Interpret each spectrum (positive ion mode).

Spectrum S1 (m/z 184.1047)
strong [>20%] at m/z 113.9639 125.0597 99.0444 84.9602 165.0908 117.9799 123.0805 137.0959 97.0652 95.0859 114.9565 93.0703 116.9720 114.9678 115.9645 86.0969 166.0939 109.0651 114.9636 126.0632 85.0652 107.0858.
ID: Small ions: 107.0858 C8H11+, 86.0969 C5H12N+, 85.0652 C5H9O+. No confident formula. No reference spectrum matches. Eluted at 1.8 min.

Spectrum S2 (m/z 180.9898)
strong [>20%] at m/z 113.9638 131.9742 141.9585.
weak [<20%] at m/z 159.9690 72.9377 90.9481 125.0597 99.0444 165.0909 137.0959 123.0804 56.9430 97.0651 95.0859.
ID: Likely inorganic or metal-containing ion. A better scan would help confirm this. Eluted at 1.9 min.

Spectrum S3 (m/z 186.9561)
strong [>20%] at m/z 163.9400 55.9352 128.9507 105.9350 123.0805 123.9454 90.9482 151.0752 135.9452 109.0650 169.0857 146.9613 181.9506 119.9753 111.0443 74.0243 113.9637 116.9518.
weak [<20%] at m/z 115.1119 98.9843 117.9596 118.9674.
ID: Likely inorganic or metal-containing ion. Eluted at 1.9 min.

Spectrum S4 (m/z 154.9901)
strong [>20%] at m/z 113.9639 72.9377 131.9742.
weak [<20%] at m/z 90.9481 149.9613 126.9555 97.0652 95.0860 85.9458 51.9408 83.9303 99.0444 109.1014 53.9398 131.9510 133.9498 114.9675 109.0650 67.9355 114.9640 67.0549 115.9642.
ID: Likely inorganic or metal-containing ion. Eluted at 1.9 min.

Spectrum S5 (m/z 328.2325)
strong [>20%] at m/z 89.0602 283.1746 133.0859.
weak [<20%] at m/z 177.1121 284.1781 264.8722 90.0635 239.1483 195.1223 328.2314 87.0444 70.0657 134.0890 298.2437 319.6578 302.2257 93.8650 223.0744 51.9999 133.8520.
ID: Tentatively CCOCCOCCOCCOCCOCCOCCO (C14H30O7, [M+NH4]+). Likely class: Organooxygen compounds. Eluted at 1.9 min.
Peak formulas, by exact mass: 328.2314 = C14H34NO7+ precursor; 283.1746 = C12H27O7+; 239.1483 = C10H23O6+; 195.1223 = C8H19O5+; 177.1121 = C8H17O4+; 133.0859 = C6H13O3+; 89.0602 = C4H9O2+; 87.0444 = C4H7O2+
Possible structures for C14H30O7 [M+NH4]+ (probability): CCOCCOCCOCCOCCOCCOCCO 61%; not listed 39%

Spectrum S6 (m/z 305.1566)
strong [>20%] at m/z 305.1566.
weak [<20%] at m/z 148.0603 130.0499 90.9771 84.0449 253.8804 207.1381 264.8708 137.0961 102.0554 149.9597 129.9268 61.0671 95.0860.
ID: Small ions: 137.0961 C9H13O+, 130.0499 C5H8NO3+, 102.0554 C4H8NO2+, 95.0860 C7H11+, 84.0449 C4H6NO+. Commonly read as 84.0449 (glutamate or glutamine fragment), though other structures fit. No confident formula. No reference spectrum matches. Eluted at 1.9 min.

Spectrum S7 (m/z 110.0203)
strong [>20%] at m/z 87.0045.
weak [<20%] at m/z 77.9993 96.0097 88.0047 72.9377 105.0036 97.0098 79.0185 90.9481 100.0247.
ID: Reads as magnesium adduct ion (MgC2H4N3O+). A better scan would help confirm this. Eluted at 1.9 min.

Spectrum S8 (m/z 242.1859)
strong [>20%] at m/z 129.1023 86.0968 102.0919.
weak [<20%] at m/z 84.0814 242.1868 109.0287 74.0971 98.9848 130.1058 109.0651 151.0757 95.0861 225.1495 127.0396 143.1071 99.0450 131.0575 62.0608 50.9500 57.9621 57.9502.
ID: Small ions: 143.1071 C8H15O2+, 129.1023 C6H13N2O+, 109.0651 C7H9O+, 102.0919 C5H12NO+, 95.0861 C7H11+, 86.0968 C5H12N+, 84.0814 C5H10N+. Commonly read as 86.0968 (leucine or isoleucine immonium), 84.0814 (lysine or pipecolate immonium), though other structures fit. Tentative formulas, best first: C12H24N3O2+, score 0.39. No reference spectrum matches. Eluted at 2.0 min.

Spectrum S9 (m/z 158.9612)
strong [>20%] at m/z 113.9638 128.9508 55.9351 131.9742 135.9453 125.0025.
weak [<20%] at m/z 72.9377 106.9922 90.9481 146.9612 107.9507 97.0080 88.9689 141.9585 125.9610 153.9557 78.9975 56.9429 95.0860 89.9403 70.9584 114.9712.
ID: Likely inorganic or metal-containing ion. Eluted at 2.0 min.

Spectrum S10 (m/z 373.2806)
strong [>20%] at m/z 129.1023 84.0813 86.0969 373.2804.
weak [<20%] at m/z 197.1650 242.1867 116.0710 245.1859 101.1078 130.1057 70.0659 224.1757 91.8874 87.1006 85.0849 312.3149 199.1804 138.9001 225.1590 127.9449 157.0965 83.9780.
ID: [M+H]+ of C18H36N4O4; a weak lead is Leu-Lys-Leu, CC(C)CC(N)C(=O)NC(CCCCN)C(=O)NC(CC(C)C)C(=O)O or something close to it. Likely class: Polypeptides. Eluted at 2.0 min.
Peak formulas, by exact mass: 373.2804 = C18H37N4O4+ precursor; 245.1859 = C12H25N2O3+; 242.1867 = C12H24N3O2+; 224.1757 = C12H22N3O+; 197.1650 = C11H21N2O+; 129.1023 = C6H13N2O+; 116.0710 = C5H10NO2+; 101.1078 = C5H13N2+; 86.0969 = C5H12N+; 84.0813 = C5H10N+; 70.0659 = C4H8N+

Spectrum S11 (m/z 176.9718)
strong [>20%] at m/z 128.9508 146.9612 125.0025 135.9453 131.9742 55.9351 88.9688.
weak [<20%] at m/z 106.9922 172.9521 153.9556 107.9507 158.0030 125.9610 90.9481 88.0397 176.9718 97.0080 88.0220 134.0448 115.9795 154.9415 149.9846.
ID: Likely inorganic or metal-containing ion. Eluted at 2.0 min.

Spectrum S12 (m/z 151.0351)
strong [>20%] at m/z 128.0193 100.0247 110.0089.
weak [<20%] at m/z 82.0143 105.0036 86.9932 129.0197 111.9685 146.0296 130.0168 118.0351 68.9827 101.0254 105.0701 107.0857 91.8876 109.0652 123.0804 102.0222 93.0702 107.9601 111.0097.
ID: Reads as magnesium adduct ion (MgC5H7N2O2+). Eluted at 2.0 min.

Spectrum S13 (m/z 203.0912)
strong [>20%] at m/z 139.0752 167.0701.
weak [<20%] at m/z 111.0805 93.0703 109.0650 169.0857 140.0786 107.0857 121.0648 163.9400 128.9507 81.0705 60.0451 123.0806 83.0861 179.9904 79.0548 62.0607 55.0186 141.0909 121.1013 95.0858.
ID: Likely formula C9H14O5 ([M+H]+, ion C9H15O5+). Eluted at 2.1 min.
Peak formulas, by exact mass: 167.0701 = C9H11O3+; 139.0752 = C8H11O2+; 123.0806 = C8H11O+; 121.0648 = C8H9O+; 111.0805 = C7H11O+; 109.0650 = C7H9O+; 107.0857 = C8H11+; 93.0703 = C7H9+; 83.0861 = C6H11+; 81.0705 = C6H9+

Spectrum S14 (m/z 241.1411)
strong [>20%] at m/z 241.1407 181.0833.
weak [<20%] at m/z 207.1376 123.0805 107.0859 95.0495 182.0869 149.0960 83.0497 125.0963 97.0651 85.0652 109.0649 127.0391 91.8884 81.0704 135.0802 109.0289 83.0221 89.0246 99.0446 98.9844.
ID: Tentative composition C11H22NaO4+. Eluted at 2.1 min.
Peak formulas, by exact mass: 241.1407 = C11H22NaO4+ precursor; 181.0833 = C8H14NaO3+; 149.0960 = C10H13O+; 135.0802 = C9H11O+; 125.0963 = C8H13O+; 123.0805 = C8H11O+; 109.0649 = C7H9O+; 107.0859 = C8H11+; 99.0446 = C5H7O2+; 97.0651 = C6H9O+; 95.0495 = C6H7O+; 85.0652 = C5H9O+; 83.0497 = C5H7O+; 81.0704 = C6H9+
Possible structures for C11H22O4 [M+Na]+ (probability): 4-methoxy-2,4-dimethyl-6-propan-2-yloxyoxan-3-ol, COC1(C)CC(OC(C)C)OC(C)C1O 5%; 2-(hydroxymethyl)-4,5-dimethyl-6-propan-2-yloxyoxan-3-ol, CC(C)OC1OC(CO)C(O)C(C)C1C 5%; not listed 90%

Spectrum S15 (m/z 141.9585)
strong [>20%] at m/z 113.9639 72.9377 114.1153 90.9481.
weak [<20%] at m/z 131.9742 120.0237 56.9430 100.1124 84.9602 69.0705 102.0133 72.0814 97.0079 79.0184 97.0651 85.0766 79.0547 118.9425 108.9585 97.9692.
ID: Likely inorganic or metal-containing ion. Eluted at 2.1 min.

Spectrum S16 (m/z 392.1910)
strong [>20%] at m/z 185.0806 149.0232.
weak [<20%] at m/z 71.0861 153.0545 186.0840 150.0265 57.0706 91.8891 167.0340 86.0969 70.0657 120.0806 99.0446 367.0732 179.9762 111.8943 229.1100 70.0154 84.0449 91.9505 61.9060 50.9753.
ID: Tentative composition C17H30NO9+. Eluted at 2.1 min.
Peak formulas, by exact mass: 185.0806 = C9H13O4+; 167.0340 = C8H7O4+; 153.0545 = C8H9O3+; 149.0232 = C8H5O3+; 99.0446 = C5H7O2+; 71.0861 = C5H11+; 57.0706 = C4H9+

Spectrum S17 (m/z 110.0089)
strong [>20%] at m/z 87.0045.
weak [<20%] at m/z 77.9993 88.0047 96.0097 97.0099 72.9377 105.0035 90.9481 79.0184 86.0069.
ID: Reads as magnesium adduct ion (MgC3H4NO2+). Eluted at 2.1 min.

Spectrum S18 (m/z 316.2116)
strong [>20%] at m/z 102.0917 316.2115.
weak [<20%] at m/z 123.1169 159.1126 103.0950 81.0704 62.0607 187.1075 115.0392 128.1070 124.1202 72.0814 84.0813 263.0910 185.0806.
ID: Likely formula C16H29NO5 ([M+H]+, ion C16H30NO5+). Eluted at 2.1 min.
Peak formulas, by exact mass: 316.2115 = C16H30NO5+ precursor; 123.1169 = C9H15+; 102.0917 = C5H12NO+; 81.0704 = C6H9+
Possible structures for C16H29NO5 [M+H]+ (probability): COC(=O)CCC(=O)OCCN1C(C)(C)CC(O)CC1(C)C 11%; CC1(C)CC(OC(=O)CCCC(=O)O)CC(C)(C)N1CCO (in silico) 3%; COC(=O)CCC(=O)OC1CC(C)(C)N(CCO)C(C)(C)C1 (in silico) 3%; not listed 83%

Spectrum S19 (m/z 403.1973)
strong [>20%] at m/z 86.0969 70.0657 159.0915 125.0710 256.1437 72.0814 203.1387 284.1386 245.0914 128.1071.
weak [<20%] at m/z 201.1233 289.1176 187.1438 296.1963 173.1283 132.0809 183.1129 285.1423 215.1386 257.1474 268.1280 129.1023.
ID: Likely CC(O)C(NC(=O)C(Cc1c[nH]c2ccccc12)NC(=O)C1CCCN1)C(=O)O or a close isomer (C20H26N4O5, [M+H]+). Eluted at 2.1 min.
Peak formulas, by exact mass: 215.1386 = C10H19N2O3+; 203.1387 = C9H19N2O3+; 201.1233 = C9H17N2O3+; 187.1438 = C9H19N2O2+; 183.1129 = C9H15N2O2+; 173.1283 = C8H17N2O2+; 159.0915 = C10H11N2+; 132.0809 = C9H10N+; 129.1023 = C6H13N2O+; 128.1071 = C7H14NO+; 125.0710 = C6H9N2O+; 86.0969 = C5H12N+; 72.0814 = C4H10N+; 70.0657 = C4H8N+
Possible structures for C20H26N4O5 [M+H]+ (probability): CC(O)C(NC(=O)C(Cc1c[nH]c2ccccc12)NC(=O)C1CCCN1)C(=O)O 70%; not listed 30%

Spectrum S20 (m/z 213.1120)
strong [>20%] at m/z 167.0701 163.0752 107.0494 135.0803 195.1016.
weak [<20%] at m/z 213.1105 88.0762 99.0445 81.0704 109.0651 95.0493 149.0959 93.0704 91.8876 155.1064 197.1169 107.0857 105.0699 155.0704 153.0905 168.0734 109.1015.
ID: Tentatively 4-(3-hydroxypropyl)-2,6-dimethoxyphenol, COc1cc(CCCO)cc(OC)c1O (C11H16O4, [M+H]+). Likely class: Phenols. Eluted at 2.2 min.
Peak formulas, by exact mass: 213.1105 = C11H17O4+ precursor; 195.1016 = C11H15O3+; 167.0701 = C9H11O3+; 163.0752 = C10H11O2+; 155.1064 = C9H15O2+; 155.0704 = C8H11O3+; 153.0905 = C9H13O2+; 149.0959 = C10H13O+; 135.0803 = C9H11O+; 109.1015 = C8H13+; 109.0651 = C7H9O+; 107.0857 = C8H11+; 107.0494 = C7H7O+; 105.0699 = C8H9+; 99.0445 = C5H7O2+; 95.0493 = C6H7O+; 93.0704 = C7H9+; 81.0704 = C6H9+
Possible structures for C11H16O4 [M+H]+ (probability): 4-(3-hydroxypropyl)-2,6-dimethoxyphenol, COc1cc(CCCO)cc(OC)c1O 63%; not listed 37%

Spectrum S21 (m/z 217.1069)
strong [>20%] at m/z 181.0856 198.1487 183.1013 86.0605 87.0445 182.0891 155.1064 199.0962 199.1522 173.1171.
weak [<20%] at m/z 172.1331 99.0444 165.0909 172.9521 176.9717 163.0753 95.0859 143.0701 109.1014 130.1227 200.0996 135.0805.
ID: Likely formula C10H16O5 ([M+H]+, ion C10H17O5+). Eluted at 2.2 min.

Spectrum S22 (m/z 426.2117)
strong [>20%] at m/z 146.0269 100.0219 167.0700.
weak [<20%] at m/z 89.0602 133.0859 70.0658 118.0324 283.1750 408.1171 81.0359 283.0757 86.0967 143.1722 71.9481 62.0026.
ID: Tentative composition C21H32NO8+. A better scan would help confirm this. Some main peaks are unassigned, so the spectrum may be mixed. Eluted at 2.2 min.

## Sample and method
Sample origin: Homo sapiens
Instrument: Q Exactive
Study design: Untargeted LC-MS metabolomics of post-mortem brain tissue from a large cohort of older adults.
Sample metadata: material: brain tissue
Study: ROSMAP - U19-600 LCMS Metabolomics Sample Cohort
Tags: brain
Accession: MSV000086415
